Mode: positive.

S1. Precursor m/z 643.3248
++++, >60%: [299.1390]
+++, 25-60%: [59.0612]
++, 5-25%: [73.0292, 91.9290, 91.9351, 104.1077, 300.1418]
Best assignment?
By mass alone: 104.1077 C5H14NO+, 73.0292 C3H5O2+, 59.0612 C2H7N2+. Eluted at 299 s.

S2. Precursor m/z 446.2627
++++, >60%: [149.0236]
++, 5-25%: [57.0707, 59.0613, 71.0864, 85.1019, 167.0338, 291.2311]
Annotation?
By mass alone: 85.1019 C6H13+, 71.0864 C5H11+, 59.0613 C2H7N2+, 57.0707 C4H9+. Eluted at 306 s.

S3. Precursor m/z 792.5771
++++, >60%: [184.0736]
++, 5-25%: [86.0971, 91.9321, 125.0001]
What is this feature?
Tentatively the lipid PC 34:1;O2 (C42H82NO10P, [M+H]+). Another ion of the same compound would help confirm this. Eluted at 330 s.
Fragment ions: 86.0971 = C5H12N+; 125.0001 = C2H6O4P+; 184.0736 = C5H15NO4P+

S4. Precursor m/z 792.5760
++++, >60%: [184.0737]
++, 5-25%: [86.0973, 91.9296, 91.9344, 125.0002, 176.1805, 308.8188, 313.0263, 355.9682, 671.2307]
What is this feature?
Probably PC 34:1;O2, C42H82NO10P, as [M+H]+. Eluted at 351 s.
Fragment ions: 86.0973 = C5H12N+; 125.0002 = C2H6O4P+; 184.0737 = C5H15NO4P+

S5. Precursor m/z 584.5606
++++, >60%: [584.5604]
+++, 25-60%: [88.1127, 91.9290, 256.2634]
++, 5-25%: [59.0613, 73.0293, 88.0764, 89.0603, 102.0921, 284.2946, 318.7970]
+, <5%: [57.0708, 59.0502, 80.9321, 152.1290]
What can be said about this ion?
Ion formula probably C36H74NO4+. Eluted at 719 s.
Fragment ions: 57.0708 = C4H9+; 59.0502 = C3H7O+; 73.0293 = C3H5O2+; 256.2634 = C16H34NO+; 284.2946 = C18H38NO+; 584.5604 = C36H74NO4+ precursor

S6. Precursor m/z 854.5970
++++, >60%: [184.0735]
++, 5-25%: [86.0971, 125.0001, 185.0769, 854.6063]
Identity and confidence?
Ion formula probably C45H86NNaO10P+. Another ion of the same compound would help confirm this. Eluted at 778 s.
Fragment ions: 86.0971 = C5H12N+

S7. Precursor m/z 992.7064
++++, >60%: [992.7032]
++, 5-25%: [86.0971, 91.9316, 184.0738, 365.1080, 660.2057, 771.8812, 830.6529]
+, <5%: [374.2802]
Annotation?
Precursor loses C6H10O5 to 830.6529. By mass alone: 86.0971 C5H12N+. Eluted at 802 s.

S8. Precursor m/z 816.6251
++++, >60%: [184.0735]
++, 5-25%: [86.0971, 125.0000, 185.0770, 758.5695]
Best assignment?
Ion formula probably C47H88NNaO6P+. Another ion of the same compound would help confirm this. Eluted at 813 s.
Fragment ions: 86.0971 = C5H12N+

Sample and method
Sample origin: Homo sapiens
Instrument: Q-Exactive
Preparation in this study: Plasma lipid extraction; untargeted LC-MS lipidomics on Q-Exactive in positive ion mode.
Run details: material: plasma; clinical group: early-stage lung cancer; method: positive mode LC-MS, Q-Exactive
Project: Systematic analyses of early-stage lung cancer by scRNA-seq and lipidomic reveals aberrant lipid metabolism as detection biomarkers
